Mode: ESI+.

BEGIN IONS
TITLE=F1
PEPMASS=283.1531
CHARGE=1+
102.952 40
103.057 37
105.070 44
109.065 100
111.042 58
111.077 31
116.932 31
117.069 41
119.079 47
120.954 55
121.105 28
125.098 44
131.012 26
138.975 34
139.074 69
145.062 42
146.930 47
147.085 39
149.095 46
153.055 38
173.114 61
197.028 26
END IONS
By mass alone: 117.069 C9H9+, 105.070 C8H9+. Observed at 8.2 min.

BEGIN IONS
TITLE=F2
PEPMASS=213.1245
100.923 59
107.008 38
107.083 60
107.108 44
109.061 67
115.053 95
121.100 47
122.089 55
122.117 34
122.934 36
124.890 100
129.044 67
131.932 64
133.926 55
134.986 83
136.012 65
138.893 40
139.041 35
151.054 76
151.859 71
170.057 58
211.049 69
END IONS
By mass alone: 121.100 C9H13+. Observed at 8.3 min.

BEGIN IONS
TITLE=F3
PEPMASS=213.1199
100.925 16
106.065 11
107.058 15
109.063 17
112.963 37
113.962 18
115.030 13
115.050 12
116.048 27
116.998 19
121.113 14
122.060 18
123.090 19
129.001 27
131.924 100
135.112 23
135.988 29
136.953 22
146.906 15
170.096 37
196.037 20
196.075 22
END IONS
By mass alone: 135.112 C5H15N2O2+. Observed at 8.4 min.

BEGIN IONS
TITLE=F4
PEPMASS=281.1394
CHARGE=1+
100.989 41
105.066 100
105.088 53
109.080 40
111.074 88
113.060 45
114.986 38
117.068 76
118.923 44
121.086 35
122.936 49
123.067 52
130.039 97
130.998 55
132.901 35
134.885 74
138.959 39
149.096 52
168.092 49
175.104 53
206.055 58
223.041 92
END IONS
By mass alone: 149.096 C10H13O+, 130.039 C7H4N3+, 121.086 C5H13O3+, 113.060 C6H9O2+. Observed at 8.8 min.

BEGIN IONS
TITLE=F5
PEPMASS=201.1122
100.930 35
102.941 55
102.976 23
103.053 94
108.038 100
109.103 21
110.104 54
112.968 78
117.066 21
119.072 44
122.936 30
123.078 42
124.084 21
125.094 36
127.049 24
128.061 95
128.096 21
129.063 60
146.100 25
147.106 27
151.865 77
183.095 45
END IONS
Best ion formula, uncertain: C10H17O4+. This scan alone may not settle the call. Some main peaks are unassigned, so the spectrum may be mixed. Observed at 9.0 min.

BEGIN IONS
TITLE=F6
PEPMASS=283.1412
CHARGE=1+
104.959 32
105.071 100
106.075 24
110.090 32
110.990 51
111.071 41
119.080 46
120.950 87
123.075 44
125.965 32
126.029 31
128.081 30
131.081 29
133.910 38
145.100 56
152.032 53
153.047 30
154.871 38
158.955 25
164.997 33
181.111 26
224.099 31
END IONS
By mass alone: 145.100 C11H13+, 131.081 C5H11N2O2+, 128.081 C5H10N3O+. Observed at 9.0 min.

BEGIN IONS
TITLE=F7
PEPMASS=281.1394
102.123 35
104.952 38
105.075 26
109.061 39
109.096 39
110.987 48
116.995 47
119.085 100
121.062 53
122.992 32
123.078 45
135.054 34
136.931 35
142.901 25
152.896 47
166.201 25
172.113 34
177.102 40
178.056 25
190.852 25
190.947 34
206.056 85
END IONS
By mass alone: 119.085 C9H11+. Observed at 9.5 min.

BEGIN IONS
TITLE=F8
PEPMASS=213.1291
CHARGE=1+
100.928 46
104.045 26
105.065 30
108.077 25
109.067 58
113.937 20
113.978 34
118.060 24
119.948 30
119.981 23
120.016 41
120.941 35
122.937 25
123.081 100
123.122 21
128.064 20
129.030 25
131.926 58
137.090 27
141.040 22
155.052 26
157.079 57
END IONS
Not annotated. Observed at 9.9 min.

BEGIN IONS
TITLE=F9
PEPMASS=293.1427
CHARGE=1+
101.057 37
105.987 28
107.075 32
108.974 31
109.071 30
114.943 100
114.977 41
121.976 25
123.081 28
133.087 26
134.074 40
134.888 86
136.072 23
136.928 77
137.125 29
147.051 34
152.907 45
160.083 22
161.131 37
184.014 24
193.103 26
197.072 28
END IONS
No annotation. Observed at 9.9 min.

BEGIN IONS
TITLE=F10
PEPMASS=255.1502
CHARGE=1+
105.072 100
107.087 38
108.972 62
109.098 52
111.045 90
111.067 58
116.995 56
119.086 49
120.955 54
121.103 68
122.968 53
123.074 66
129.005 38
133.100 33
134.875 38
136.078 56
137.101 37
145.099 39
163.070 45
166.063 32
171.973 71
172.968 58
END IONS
By mass alone: 133.100 C10H13+, 119.086 C9H11+. Observed at 10.2 min.

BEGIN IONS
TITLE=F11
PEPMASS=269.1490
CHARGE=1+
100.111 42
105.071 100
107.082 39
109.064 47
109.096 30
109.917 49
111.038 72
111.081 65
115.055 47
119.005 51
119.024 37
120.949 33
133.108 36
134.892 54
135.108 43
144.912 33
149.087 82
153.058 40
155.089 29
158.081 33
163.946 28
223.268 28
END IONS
By mass alone: 158.081 C7H12NO3+, 111.081 C7H11O+, 100.111 C6H14N+. Observed at 10.3 min.

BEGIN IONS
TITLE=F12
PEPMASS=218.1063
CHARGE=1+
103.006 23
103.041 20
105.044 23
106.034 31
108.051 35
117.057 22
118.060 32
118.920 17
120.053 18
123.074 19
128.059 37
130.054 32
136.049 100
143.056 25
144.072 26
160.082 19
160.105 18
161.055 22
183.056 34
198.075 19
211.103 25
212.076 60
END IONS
Unknown. Observed at 10.5 min.

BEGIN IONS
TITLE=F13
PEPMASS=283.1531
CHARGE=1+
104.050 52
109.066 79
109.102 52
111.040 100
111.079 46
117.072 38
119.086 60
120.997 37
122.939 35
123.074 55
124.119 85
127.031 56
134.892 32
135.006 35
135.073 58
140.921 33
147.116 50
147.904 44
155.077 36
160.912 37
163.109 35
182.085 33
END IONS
Best ion formula, uncertain: C15H23O5+. Some main peaks are unassigned, so the spectrum may be mixed. Observed at 10.9 min.

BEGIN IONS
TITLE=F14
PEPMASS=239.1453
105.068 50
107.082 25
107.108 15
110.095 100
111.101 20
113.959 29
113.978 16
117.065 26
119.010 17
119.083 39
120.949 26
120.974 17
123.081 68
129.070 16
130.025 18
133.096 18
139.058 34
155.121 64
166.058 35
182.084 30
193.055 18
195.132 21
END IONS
By mass alone: 129.070 C10H9+, 117.065 C4H9N2O2+. Observed at 11.6 min.

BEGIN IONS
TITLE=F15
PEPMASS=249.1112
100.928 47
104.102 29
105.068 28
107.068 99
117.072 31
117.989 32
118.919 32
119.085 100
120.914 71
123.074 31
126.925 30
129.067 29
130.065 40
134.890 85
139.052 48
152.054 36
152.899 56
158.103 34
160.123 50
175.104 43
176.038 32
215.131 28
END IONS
By mass alone: 130.065 C9H8N+, 119.085 C9H11+. Observed at 12.0 min.

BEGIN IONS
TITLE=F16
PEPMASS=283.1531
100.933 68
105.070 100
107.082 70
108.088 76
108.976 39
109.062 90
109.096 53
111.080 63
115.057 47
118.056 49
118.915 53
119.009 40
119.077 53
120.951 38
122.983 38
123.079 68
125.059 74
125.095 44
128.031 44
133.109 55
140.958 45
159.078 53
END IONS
Ion formula C15H23O5+; adduct and structure open. Some main peaks are unassigned, so the spectrum may be mixed. Observed at 12.2 min.

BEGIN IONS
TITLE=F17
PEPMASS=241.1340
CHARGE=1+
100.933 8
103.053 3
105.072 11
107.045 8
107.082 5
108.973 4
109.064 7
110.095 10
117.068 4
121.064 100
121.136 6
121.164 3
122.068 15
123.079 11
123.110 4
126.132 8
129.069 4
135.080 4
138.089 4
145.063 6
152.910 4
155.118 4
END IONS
By mass alone: 110.095 C7H12N+. Ranked ion formulas (unconfirmed): C15H17N2O+ (score 0.36, explains 39%). Observed at 12.3 min.

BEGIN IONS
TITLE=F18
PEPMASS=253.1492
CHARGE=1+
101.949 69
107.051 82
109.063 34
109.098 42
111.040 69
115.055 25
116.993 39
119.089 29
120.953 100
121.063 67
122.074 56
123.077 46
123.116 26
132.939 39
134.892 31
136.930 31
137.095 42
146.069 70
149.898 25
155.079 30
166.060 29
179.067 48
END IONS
No confident match or formula. Observed at 12.4 min.

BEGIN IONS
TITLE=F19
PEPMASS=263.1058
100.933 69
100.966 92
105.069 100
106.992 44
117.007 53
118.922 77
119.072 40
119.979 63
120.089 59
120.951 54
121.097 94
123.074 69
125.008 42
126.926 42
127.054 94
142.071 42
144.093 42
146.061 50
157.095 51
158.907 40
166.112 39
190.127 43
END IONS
By mass alone: 127.054 C10H7+, 121.097 C4H13N2O2+, 105.069 C8H9+. Observed at 12.4 min.

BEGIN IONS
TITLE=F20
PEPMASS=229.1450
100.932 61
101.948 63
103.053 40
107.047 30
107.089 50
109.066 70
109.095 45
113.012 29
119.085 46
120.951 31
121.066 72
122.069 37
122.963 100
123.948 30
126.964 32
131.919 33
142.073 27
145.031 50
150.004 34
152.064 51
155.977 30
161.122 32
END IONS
Not annotated. Observed at 12.7 min.

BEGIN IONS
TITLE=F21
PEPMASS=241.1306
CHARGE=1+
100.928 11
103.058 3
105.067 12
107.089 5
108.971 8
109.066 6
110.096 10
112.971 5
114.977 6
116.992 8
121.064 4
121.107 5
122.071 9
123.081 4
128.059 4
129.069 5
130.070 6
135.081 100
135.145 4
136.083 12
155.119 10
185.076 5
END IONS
By mass alone: 135.081 C9H11O+, 129.069 C10H9+, 122.071 C6H8N3+, 110.096 C7H12N+. Observed at 12.8 min.

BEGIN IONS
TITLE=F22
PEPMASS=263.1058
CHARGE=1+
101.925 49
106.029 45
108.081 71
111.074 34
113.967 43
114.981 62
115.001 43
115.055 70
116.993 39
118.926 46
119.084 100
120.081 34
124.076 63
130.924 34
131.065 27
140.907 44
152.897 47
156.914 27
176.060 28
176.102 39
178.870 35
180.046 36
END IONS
By mass alone: 124.076 C7H10NO+, 120.081 C8H10N+, 115.055 C9H7+, 108.081 C7H10N+. Observed at 12.8 min.

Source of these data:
Listed for the study as a whole: rat, mouse
MS platform: 6530 QTOF/MS
Preparation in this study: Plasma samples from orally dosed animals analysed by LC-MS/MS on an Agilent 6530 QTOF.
Material: plasma
Data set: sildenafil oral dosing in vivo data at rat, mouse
Keywords: sildenafil, in vivo, oral dosing, rat, mouse
